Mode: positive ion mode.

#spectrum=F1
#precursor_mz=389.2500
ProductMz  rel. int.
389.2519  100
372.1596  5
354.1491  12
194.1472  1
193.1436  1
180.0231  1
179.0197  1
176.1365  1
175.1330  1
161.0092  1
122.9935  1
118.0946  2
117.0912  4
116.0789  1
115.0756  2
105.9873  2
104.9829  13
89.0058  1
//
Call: By mass alone: 117.0912 C6H13O2+, 115.0756 C6H11O2+. No confident formula. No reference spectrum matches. It comes off at 6.3 min.

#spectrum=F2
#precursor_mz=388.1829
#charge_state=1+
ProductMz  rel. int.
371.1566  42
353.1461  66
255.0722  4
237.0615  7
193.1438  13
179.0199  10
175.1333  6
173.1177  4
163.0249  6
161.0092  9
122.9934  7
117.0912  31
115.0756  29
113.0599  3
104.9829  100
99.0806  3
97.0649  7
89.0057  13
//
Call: Losses from the precursor: NH3 to 371.1566, H2O + NH3 to 353.1461. Ion C15H34NO6S2+, likely [M+NH4]+ of C15H30O6S2; structure open. Estimated probability 0.90. It comes off at 6.1 min.

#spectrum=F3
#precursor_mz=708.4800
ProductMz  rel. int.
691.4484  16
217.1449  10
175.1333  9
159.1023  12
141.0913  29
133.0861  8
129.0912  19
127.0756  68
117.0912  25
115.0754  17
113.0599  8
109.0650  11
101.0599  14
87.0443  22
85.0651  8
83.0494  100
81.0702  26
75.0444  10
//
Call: By mass alone: 141.0913 C8H13O2+, 127.0756 C7H11O2+, 83.0494 C5H7O+. No confident formula. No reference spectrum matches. It comes off at 6.2 min.

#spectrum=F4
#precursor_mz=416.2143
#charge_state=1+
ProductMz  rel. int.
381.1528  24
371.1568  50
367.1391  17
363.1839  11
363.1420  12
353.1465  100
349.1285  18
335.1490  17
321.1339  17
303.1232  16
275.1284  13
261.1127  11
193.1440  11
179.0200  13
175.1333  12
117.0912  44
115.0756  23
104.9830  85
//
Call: Losses from the precursor: C2H7N to 371.1568. By mass alone: 117.0912 C6H13O2+, 115.0756 C6H11O2+. No confident formula. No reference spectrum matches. It comes off at 6.3 min.

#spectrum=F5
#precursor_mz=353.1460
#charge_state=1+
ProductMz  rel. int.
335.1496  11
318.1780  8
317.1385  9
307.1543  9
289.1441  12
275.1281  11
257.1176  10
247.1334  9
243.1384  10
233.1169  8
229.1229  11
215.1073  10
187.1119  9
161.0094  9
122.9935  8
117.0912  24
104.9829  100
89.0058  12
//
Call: Ion formula probably C15H29O5S2+. This ion alone may not settle the call. Estimated probability 0.77. It comes off at 6.2 min.

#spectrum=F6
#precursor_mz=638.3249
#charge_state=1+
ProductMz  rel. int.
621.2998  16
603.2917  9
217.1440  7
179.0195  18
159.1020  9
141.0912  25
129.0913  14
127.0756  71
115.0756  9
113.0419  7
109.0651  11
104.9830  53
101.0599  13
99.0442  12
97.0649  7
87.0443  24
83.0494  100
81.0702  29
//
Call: Losses from the precursor: NH3 to 621.2998. By mass alone: 127.0756 C7H11O2+, 83.0494 C5H7O+, 81.0702 C6H9+. No confident formula. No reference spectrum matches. It comes off at 6.2 min.

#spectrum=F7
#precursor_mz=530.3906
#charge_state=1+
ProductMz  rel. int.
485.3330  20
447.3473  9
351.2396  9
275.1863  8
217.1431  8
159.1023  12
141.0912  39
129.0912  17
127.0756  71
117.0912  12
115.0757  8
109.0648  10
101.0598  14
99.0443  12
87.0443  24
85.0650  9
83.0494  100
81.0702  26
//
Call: Losses from the precursor: C2H7N to 485.3330. Ion C25H56NO10+, likely [M+NH4]+ of C25H52O10; structure open. Estimated probability 0.78. It comes off at 6.1 min.

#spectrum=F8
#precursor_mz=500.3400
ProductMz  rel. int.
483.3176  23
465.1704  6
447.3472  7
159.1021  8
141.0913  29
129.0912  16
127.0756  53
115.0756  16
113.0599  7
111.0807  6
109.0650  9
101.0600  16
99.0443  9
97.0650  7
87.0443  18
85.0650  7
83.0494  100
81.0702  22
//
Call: By mass alone: 141.0913 C8H13O2+, 127.0756 C7H11O2+, 83.0494 C5H7O+. No confident formula. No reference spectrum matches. It comes off at 6.1 min.

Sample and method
Source given for the study: environmental samples
MS platform: Q Exactive
Study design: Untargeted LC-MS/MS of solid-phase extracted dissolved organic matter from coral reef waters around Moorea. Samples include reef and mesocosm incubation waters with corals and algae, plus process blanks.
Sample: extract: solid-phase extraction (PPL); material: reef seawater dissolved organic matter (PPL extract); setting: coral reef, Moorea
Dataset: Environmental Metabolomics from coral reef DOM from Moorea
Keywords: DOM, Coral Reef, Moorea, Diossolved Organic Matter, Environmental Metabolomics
